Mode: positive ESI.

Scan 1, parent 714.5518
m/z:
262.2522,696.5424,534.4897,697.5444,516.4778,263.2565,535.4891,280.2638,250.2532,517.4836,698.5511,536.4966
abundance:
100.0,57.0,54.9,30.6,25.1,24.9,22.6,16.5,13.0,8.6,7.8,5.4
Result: Best ion formula, uncertain: C40H76NO9+. This ion alone may not settle the call. Eluted at 11.5 min.

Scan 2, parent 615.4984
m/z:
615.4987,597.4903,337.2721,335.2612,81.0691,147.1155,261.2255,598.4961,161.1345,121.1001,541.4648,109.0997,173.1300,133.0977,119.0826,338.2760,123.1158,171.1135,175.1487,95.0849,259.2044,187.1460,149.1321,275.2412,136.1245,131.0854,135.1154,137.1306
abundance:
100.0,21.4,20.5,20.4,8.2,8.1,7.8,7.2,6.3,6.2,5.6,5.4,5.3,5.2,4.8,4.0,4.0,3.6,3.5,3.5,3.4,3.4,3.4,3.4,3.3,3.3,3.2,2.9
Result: Composition C39H67O5+; not identified further. This scan alone may not settle the call. Eluted at 11.5 min.

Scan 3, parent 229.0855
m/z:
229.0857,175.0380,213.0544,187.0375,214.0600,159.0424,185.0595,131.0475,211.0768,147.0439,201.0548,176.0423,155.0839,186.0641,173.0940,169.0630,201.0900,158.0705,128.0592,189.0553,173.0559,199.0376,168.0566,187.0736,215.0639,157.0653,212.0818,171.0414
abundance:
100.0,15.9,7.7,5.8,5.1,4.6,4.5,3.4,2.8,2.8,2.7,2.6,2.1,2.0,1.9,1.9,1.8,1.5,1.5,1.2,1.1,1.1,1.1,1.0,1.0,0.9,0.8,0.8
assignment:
C14H13O3+ precursor,C10H7O3+ (C4H6 lost),C13H9O3+ (CH4 lost),C11H7O3+ (C3H6 lost),-,-,C12H9O2+ (C2H4O lost),-,-,C9H7O2+ (C5H6O lost),C12H9O3+ (C2H4 lost),-,C12H11+ (C2H2O3 lost),-,-,-,C13H13O2+ (CO lost),-,-,-,-,C12H7O3+ (C2H6 lost),-,-,-,-,-,-
Result: Best ion formula, uncertain: C14H13O3+. Possibly formed in the source. (p = 0.71). Eluted at 11.5 min.

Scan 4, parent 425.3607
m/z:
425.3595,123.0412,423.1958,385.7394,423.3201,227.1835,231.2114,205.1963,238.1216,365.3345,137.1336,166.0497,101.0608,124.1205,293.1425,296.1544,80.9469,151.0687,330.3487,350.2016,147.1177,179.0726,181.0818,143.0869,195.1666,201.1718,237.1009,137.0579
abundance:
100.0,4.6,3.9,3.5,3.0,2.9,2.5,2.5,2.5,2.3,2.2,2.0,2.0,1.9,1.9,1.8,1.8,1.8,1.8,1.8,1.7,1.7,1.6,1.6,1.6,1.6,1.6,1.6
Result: Best ion formula, uncertain: C26H49O4+. This scan alone may not settle the call. Eluted at 11.6 min.

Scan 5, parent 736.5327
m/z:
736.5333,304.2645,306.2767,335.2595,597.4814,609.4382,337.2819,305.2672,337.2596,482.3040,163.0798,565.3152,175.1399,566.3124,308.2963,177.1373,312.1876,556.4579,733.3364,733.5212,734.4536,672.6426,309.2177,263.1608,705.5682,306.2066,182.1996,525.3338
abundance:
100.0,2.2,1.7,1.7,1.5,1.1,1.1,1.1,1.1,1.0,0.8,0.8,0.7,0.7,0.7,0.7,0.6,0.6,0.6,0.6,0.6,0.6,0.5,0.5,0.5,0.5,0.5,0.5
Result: Best ion formula, uncertain: C40H75NNaO9+. This scan alone may not settle the call. Eluted at 11.6 min.

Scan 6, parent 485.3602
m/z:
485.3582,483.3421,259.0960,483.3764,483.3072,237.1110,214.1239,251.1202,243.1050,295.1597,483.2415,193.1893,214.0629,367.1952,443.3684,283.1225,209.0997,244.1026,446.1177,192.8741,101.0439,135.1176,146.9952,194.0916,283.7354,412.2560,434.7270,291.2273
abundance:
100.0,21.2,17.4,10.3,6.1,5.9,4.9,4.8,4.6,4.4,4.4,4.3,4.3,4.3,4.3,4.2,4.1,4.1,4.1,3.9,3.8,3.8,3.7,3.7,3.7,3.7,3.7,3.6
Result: Best ion formula, uncertain: C29H50NaO4+. This ion alone may not settle the call. Eluted at 11.6 min.

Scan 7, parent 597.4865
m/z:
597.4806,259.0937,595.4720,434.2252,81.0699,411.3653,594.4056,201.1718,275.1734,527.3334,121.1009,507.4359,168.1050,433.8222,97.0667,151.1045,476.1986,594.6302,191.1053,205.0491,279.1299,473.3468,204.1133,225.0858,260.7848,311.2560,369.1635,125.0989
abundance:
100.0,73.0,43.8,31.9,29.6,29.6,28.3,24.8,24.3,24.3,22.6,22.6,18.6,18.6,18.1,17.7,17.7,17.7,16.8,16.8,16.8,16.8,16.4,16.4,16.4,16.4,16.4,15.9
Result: Small ions: 121.1009 C9H13+, 81.0699 C6H9+. Eluted at 11.6 min.

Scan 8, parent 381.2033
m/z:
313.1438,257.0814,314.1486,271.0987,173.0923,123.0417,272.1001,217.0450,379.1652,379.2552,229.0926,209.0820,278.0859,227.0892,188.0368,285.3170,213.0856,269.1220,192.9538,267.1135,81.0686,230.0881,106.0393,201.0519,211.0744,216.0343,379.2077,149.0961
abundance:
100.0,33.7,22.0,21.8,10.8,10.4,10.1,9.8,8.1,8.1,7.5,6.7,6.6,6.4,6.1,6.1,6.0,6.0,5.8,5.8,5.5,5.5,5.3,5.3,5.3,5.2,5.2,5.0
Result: Best ion formula, uncertain: C22H30NaO4+. Eluted at 11.6 min.

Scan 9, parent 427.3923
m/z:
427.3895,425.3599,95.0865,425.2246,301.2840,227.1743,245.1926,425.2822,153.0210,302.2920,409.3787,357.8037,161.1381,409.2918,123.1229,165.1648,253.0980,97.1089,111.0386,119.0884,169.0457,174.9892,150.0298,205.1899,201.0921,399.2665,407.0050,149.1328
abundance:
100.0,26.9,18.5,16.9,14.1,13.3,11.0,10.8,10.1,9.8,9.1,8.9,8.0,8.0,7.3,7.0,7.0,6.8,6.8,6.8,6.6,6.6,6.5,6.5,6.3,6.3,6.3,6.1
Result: Best ion formula, uncertain: C30H51O+. Eluted at 11.6 min.

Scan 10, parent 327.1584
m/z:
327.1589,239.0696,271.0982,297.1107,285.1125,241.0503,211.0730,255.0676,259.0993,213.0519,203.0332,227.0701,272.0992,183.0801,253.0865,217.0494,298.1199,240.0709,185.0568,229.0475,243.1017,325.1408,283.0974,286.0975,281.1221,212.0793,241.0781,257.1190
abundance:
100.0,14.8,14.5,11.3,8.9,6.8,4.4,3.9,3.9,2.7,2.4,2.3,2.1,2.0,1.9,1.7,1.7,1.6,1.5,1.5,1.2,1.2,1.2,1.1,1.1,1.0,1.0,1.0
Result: Composition C20H23O4+; not identified further. This scan alone may not settle the call. Eluted at 11.6 min.

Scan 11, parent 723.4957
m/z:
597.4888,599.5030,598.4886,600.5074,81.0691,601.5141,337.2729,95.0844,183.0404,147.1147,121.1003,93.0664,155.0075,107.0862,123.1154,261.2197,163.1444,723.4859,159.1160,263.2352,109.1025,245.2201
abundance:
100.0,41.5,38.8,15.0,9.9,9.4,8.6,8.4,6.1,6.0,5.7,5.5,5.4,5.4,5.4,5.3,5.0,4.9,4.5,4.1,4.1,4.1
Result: Best ion formula, uncertain: C41H72O8P+. This scan alone may not settle the call. Eluted at 11.6 min.

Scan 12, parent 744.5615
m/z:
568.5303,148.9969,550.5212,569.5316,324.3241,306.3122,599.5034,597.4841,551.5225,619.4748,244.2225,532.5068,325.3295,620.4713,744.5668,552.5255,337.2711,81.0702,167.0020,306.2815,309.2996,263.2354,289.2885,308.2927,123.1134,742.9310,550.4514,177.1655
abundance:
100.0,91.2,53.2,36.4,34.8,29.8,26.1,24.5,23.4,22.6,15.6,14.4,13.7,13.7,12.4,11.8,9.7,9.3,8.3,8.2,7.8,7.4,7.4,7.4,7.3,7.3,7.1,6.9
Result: Composition C41H78NO10+; not identified further. This scan alone may not settle the call. Eluted at 11.7 min.

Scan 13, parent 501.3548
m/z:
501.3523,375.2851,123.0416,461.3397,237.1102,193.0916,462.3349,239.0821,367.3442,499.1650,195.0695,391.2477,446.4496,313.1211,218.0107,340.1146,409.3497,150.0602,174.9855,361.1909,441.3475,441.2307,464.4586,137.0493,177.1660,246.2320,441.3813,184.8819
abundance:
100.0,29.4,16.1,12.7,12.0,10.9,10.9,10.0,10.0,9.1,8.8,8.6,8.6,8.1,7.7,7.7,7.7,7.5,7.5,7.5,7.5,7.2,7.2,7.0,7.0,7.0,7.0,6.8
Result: Best ion formula, uncertain: C29H50NaO5+. This ion alone may not settle the call. Eluted at 11.7 min.

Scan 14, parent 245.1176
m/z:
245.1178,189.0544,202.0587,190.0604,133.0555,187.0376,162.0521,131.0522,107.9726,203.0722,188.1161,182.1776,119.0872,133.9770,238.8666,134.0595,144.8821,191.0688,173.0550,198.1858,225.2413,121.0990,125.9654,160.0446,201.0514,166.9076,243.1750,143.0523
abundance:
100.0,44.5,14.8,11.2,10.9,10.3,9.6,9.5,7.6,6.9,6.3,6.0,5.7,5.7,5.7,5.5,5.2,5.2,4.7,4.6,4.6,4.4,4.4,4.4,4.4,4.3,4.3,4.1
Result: Mass differences fit C4H8 to 189.0544. Eluted at 11.7 min.

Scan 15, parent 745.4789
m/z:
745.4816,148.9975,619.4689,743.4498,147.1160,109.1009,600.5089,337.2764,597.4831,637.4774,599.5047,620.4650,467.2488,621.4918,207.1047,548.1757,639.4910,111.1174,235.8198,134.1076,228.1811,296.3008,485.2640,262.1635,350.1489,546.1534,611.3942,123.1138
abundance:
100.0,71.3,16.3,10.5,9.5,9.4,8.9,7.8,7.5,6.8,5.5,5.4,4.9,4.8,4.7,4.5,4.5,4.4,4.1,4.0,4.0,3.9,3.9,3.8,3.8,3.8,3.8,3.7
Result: Small ions: 147.1160 C11H15+, 109.1009 C8H13+. Eluted at 11.7 min.

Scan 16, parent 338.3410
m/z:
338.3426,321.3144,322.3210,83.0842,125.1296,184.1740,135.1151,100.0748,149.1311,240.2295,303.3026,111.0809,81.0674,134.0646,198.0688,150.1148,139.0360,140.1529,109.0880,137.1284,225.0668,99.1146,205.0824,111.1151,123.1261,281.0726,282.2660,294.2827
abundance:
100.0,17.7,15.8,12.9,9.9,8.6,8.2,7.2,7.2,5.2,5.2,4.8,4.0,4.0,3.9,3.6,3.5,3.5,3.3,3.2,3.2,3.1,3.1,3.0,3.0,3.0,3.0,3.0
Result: Mass differences fit NH3 to 321.3144, H2O + NH3 to 303.3026. Small ions: 100.0748 C5H10NO+. Eluted at 11.8 min.

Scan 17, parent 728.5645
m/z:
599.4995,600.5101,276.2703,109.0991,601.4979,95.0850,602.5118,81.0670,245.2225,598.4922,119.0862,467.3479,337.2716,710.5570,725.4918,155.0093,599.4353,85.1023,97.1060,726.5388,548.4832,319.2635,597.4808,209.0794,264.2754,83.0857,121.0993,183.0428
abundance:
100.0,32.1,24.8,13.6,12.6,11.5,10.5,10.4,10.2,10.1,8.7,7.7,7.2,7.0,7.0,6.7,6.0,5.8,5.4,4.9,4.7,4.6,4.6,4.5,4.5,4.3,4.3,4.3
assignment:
C39H67O4+,C39H68O4+•,-,-,-,C7H11+,-,-,-,C39H66O4+•,-,-,C21H37O3+,-,-,-,-,-,-,-,-,-,-,C11H13O4+,-,C6H11+,-,C12H7O2+
Result: Composition C41H78NO9+; not identified further. This scan alone may not settle the call. (p = 0.93). Eluted at 11.8 min.

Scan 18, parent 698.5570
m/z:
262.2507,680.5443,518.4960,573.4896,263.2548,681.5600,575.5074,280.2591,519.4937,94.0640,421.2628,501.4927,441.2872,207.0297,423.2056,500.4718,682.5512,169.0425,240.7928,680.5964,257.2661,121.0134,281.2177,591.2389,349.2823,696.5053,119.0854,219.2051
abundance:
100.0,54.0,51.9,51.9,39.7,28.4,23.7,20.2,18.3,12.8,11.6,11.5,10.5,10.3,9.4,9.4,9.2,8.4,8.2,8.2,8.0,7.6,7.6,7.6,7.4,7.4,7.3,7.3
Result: Best ion formula, uncertain: C40H76NO8+. Eluted at 11.9 min.

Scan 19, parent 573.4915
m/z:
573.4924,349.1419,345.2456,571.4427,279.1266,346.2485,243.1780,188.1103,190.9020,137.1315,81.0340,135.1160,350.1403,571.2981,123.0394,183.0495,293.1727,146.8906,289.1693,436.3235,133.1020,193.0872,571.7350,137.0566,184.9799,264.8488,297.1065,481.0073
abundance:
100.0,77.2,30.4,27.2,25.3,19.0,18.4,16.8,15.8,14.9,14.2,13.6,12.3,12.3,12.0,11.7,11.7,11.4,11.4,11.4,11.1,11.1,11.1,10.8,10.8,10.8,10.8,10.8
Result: Small ions: 137.1315 C10H17+, 135.1160 C10H15+. Eluted at 11.9 min.

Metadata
Sample origin: Citrus sinensis
Instrument: maXis 4G
Study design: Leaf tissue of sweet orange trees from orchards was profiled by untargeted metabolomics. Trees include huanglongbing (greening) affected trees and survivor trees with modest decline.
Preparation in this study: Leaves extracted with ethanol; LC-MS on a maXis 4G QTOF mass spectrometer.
Material: leaf
Extract: ethanol
Method: maXis 4G LC-MS
Study: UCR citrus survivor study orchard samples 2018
